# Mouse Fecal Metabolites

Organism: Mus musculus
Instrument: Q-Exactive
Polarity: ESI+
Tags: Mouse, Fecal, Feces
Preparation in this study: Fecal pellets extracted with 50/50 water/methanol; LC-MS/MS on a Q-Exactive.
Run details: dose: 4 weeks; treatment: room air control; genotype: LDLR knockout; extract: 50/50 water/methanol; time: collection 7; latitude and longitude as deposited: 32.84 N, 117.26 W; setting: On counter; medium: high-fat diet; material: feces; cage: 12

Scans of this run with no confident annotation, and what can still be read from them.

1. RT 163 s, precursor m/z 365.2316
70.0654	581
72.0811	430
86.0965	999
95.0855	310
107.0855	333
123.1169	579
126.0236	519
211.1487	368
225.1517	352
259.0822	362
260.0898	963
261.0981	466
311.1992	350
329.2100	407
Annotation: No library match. No formula scored well. Precursor loses 2 H2O to 329.2100, 3 H2O to 311.1992. Fragments with one fitting formula: 123.1169 C9H15+, 107.0855 C8H11+, 95.0855 C7H11+, 86.0965 C5H12N+, 72.0811 C4H10N+, 70.0654 C4H8N+.

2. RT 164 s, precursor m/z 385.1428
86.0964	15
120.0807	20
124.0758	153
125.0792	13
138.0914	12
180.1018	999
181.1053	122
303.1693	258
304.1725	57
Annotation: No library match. Candidate ion formulas, none certain: C17H25N2O6S+ 0.22.

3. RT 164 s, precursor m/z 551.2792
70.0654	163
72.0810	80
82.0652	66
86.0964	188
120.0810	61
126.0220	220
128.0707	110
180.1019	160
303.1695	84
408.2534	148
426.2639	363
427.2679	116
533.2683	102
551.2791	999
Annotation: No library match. Candidate ion formulas, none certain: C28H43N2O7S+ 0.22. Precursor loses H2O to 533.2683. Fragments with one fitting formula: 120.0810 C8H10N+, 86.0964 C5H12N+, 82.0652 C5H8N+, 72.0810 C4H10N+, 70.0654 C4H8N+.

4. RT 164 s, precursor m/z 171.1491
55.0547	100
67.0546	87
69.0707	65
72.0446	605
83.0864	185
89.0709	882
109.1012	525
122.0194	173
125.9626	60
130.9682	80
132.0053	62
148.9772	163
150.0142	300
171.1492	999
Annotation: Fragment formulas: 109.1012 C8H13+, 89.0709 C3H9N2O+, 83.0864 C6H11+, 72.0446 C3H6NO+. Tentatively 3-Cyclohexyl-1,1-dimethylurea, CN(C)C(=O)NC1CCCCC1 (C9H18N2O, [M+H]+). (p = 0.61).
Ranked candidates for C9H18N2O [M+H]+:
  3-Cyclohexyl-1,1-dimethylurea, CN(C)C(=O)NC1CCCCC1 0.61
  none of these 0.39

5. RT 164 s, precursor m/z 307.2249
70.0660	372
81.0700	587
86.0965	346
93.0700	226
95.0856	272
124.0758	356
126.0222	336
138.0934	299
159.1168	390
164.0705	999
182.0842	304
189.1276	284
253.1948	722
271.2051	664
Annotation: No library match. No formula scored well. Precursor loses 2 H2O to 271.2051, 3 H2O to 253.1948. Fragments with one fitting formula: 159.1168 C12H15+, 95.0856 C7H11+, 93.0700 C7H9+, 86.0965 C5H12N+, 81.0700 C6H9+, 70.0660 C4H8N+.

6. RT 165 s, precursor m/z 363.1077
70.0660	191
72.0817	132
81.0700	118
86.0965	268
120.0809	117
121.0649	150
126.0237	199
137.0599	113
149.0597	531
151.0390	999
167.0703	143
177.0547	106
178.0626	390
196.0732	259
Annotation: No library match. No formula scored well. Fragments with one fitting formula: 120.0809 C8H10N+, 86.0965 C5H12N+, 81.0700 C6H9+, 72.0817 C4H10N+, 70.0660 C4H8N+.

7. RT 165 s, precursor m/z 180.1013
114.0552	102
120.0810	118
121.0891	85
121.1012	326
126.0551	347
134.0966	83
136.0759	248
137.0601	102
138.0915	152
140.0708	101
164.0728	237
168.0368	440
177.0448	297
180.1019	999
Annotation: Composition C10H14NO2+; not identified further. (p = 0.95)

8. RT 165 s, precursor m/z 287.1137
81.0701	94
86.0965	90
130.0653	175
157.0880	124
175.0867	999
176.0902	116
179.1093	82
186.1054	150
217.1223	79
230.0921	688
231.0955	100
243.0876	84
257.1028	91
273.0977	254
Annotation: Best ion formula, uncertain: C14H15N4O3+. (p = 0.88)

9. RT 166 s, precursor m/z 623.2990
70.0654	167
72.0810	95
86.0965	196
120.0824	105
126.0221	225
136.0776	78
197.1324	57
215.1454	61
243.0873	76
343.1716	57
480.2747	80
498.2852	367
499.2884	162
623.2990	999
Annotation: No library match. No formula scored well. Fragments with one fitting formula: 86.0965 C5H12N+, 72.0810 C4H10N+, 70.0654 C4H8N+.

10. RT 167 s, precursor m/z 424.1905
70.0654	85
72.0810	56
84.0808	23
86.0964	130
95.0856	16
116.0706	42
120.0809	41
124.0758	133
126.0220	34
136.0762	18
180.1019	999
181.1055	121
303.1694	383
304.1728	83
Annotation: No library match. Candidate ion formulas, none certain: C20H30N3O5S+ 0.11. Fragments with one fitting formula: 86.0964 C5H12N+, 72.0810 C4H10N+, 70.0654 C4H8N+.

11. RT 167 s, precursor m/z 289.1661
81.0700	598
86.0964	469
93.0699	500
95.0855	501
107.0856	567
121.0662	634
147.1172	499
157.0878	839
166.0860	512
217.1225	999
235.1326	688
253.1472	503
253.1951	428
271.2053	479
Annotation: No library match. Candidate ion formulas, none certain: C15H21N4O2+ 0.13. Fragments with one fitting formula: 147.1172 C11H15+, 107.0856 C8H11+, 95.0855 C7H11+, 93.0699 C7H9+, 86.0964 C5H12N+, 81.0700 C6H9+.

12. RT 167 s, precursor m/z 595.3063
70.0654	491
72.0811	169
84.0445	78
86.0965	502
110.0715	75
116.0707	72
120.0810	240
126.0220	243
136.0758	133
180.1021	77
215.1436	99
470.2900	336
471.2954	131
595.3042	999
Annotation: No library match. No formula scored well. Fragments with one fitting formula: 120.0810 C8H10N+, 116.0707 C5H10NO2+, 86.0965 C5H12N+, 84.0445 C4H6NO+, 72.0811 C4H10N+, 70.0654 C4H8N+.

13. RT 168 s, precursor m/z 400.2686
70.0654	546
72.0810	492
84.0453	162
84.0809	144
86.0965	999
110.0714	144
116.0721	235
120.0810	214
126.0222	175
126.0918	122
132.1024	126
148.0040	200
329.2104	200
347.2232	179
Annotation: Best ion formula, uncertain: C21H38NO6+. This scan alone may not settle the call. (p = 0.67)

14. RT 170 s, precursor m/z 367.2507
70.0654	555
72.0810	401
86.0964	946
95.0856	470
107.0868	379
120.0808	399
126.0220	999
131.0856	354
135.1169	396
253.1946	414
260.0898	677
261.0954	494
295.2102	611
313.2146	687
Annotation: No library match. No formula scored well. Fragments with one fitting formula: 135.1169 C10H15+, 131.0856 C10H11+, 120.0808 C8H10N+, 107.0868 C8H11+, 95.0856 C7H11+, 86.0964 C5H12N+, 72.0810 C4H10N+, 70.0654 C4H8N+.

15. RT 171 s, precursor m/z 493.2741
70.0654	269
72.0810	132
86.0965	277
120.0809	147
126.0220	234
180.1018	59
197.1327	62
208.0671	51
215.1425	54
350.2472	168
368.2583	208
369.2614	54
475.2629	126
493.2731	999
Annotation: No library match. Candidate ion formulas, none certain: C26H41N2O5S+ 0.21. Precursor loses H2O to 475.2629. Fragments with one fitting formula: 120.0809 C8H10N+, 86.0965 C5H12N+, 72.0810 C4H10N+, 70.0654 C4H8N+.
